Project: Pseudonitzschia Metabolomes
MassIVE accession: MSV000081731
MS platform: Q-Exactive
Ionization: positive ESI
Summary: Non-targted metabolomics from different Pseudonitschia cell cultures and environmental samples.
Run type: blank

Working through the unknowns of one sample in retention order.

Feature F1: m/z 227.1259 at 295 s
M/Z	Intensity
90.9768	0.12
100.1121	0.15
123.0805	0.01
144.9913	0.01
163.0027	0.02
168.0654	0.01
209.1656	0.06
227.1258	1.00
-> No confident formula. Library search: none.

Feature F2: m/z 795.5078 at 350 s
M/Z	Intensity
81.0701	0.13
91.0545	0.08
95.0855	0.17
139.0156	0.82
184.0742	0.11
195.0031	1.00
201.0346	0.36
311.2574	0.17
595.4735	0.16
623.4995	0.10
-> No confident formula. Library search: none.

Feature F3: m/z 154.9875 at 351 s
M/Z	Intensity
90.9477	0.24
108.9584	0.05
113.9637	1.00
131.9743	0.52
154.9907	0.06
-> Likely inorganic or metal-containing ion. Estimated probability 0.80.
